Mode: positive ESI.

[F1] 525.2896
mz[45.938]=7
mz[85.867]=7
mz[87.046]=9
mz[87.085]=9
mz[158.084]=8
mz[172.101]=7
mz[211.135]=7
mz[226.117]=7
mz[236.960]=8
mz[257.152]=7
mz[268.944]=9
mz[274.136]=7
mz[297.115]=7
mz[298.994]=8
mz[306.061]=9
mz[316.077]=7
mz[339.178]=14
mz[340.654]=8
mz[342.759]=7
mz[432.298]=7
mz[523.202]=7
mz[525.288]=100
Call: Best ion formula, uncertain: C23H46N2O9P+. Another ion of the same compound would help confirm this. Retention 360 s.

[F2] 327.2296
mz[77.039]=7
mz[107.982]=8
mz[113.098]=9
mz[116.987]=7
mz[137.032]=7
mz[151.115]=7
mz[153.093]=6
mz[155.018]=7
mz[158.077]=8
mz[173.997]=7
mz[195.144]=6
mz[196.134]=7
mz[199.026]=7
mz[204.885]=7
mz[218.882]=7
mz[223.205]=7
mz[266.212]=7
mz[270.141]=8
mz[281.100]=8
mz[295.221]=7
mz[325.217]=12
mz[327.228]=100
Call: Best ion formula, uncertain: C22H31O2+. This scan alone may not settle the call. Retention 436 s.

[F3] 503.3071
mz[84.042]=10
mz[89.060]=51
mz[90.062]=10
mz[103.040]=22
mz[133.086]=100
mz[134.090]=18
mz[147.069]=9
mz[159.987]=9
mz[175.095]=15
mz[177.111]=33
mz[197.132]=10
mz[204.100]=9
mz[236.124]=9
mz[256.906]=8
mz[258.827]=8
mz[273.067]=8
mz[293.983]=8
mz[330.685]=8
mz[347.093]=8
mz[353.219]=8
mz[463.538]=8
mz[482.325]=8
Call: [M+H]+ of C22H46O12, probably undecaethylene glycol, OCCOCCOCCOCCOCCOCCOCCOCCOCCOCCOCCO. Class: Organooxygen compounds. (p = 0.85). Retention 201 s.
Annotated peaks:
- 353.219 C16H33O8+ (piece *CCOCCOCCOCCOCCOCCOCCOCCO)
- 197.132 C15H17+
- 177.111 C8H17O4+ (piece *CCOCCOCCOCCO)
- 175.095 C8H15O4+
- 133.086 C6H13O3+ (piece *CCOCCOCCO)
- 103.040 C4H7O3+
- 89.060 C4H9O2+ (piece *CCOCCO)
Structure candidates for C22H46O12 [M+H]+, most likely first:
- undecaethylene glycol, OCCOCCOCCOCCOCCOCCOCCOCCOCCOCCOCCO: 0.85
- not listed: 0.15

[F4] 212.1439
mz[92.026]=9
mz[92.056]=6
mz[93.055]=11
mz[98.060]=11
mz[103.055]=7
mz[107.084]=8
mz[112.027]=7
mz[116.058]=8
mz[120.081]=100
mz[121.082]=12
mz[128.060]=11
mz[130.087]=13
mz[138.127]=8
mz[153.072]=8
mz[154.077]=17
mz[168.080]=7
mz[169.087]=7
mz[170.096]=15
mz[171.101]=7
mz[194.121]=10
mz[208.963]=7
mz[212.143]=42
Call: C15H18N+; most likely C15H17N as [M+H]+. No structure assigned. (p = 0.77). Retention 435 s.
Annotated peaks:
- 212.143 C15H18N+ (precursor)
- 170.096 C12H12N+
- 168.080 C12H10N+
- 120.081 C8H10N+
- 107.084 C8H11+
- 103.055 C8H7+

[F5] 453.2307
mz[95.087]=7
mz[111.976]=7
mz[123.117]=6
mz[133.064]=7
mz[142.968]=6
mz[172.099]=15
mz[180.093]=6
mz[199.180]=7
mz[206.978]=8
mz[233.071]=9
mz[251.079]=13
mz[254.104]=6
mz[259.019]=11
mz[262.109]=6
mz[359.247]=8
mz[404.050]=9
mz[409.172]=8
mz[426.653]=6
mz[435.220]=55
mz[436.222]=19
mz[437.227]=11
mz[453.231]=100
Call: Mass differences fit H2O to 435.220. By mass alone: 95.087 C7H11+. Retention 184 s.

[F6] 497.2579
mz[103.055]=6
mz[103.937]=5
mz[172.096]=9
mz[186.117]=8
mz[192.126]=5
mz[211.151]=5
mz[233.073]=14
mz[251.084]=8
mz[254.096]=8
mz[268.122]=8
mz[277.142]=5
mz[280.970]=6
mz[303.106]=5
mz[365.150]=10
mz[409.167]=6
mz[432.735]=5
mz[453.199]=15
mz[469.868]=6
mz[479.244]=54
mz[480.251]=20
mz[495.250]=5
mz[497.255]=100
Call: Best ion formula, uncertain: C23H37N4O8+. Another ion of the same compound would help confirm this. (p = 0.82). Retention 189 s.
Annotated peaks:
- 453.199 C20H29N4O8+
- 409.167 C18H25N4O7+
- 365.150 C21H21N2O4+
- 303.106 C13H19O8+
- 211.151 C16H19+
- 172.096 C8H14NO3+
- 103.055 C8H7+

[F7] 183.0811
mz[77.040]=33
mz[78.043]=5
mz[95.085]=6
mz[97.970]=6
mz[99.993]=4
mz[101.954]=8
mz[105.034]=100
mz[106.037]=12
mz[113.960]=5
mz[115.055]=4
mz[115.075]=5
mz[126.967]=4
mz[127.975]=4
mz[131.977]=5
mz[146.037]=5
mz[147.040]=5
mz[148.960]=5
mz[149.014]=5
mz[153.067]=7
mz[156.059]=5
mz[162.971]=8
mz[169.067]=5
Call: [M+H]+ of C13H10O; best candidate, uncertain: Benzophenone, O=C(c1ccccc1)c1ccccc1. (p = 0.56). Retention 347 s.
Annotated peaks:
- 115.055 C9H7+
- 105.034 C7H5O+
- 77.040 C6H5+
Structure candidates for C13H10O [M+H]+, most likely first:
- Benzophenone, O=C(c1ccccc1)c1ccccc1: 0.56
- not listed: 0.44

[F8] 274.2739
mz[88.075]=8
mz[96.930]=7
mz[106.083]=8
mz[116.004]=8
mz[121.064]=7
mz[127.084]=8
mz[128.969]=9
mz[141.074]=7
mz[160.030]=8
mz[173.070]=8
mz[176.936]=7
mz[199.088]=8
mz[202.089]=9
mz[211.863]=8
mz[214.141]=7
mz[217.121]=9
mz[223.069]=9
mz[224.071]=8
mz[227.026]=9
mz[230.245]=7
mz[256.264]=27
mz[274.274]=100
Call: Best ion formula, uncertain: C16H36NO2+. Retention 317 s.

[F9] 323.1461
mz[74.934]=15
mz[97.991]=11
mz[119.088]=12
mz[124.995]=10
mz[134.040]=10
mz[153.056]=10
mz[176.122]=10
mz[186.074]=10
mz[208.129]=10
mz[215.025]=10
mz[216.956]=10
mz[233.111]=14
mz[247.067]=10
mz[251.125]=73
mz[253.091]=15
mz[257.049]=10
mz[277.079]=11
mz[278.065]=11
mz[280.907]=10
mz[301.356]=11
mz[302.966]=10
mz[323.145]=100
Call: Unassigned. Retention 342 s.

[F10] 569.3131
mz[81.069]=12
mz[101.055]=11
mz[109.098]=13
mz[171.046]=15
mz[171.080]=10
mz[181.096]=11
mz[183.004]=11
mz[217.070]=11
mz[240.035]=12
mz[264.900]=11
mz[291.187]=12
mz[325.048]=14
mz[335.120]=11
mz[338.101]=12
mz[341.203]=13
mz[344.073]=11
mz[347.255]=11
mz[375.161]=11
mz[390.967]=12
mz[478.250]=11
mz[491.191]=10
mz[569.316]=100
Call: Best ion formula, uncertain: C26H50O11P+. This scan alone may not settle the call. Retention 391 s.

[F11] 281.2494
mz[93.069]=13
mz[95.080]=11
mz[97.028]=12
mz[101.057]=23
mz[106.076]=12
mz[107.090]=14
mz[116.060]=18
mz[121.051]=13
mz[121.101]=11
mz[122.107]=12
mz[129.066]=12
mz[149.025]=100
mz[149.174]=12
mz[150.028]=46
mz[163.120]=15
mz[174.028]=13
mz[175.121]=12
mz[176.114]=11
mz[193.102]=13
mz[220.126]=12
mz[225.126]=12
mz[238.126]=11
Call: Best ion formula, uncertain: C18H33O2+. This scan alone may not settle the call. Some main peaks are unassigned, so the spectrum may be mixed. Retention 457 s.

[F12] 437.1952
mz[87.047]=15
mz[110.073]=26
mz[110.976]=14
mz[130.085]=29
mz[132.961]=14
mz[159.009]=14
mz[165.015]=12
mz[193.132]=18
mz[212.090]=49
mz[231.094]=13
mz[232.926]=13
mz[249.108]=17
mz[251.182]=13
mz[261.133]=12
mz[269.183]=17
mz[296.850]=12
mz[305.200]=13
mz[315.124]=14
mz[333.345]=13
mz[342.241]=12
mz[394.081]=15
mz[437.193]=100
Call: Best ion formula, uncertain: C24H30NaO6+. Another ion of the same compound would help confirm this. Retention 358 s.

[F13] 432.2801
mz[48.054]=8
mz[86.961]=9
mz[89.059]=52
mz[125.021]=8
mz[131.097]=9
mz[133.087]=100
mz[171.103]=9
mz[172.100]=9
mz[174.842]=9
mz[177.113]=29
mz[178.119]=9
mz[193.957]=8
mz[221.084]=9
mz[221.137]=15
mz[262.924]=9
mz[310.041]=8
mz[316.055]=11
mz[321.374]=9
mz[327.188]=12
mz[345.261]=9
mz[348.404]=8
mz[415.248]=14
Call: Ion formula C18H42NO10+; adduct and structure open. This scan alone may not settle the call. (p = 0.95). Retention 190 s.
Annotated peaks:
- 221.137 C10H21O5+
- 177.113 C8H17O4+
- 171.103 C9H15O3+
- 133.087 C6H13O3+
- 89.059 C4H9O2+

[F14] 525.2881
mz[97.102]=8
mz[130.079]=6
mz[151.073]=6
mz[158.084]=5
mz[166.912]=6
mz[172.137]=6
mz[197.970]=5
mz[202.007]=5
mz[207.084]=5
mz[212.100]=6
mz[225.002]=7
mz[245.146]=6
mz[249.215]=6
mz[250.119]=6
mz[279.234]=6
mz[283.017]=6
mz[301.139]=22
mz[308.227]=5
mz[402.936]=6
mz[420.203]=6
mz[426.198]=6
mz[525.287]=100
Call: By mass alone: 97.102 C7H13+. Retention 428 s.

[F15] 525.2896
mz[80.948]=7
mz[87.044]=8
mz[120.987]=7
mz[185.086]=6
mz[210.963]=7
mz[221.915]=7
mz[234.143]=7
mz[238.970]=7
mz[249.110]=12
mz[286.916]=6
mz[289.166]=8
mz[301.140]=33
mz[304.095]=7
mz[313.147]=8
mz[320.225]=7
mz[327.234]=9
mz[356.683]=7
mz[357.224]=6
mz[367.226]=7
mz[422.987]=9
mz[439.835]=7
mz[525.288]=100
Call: By mass alone: 87.044 C4H7O2+. Retention 436 s.

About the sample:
Instrument: maXis
Study design: Bacteria isolated from several cave sites were profiled by untargeted LC-MS/MS metabolomics. Samples were run on multi-well plates together with blank and wash runs.
Run details: run type: blank
Dataset: Cave Bacteria Metabolic Profiling
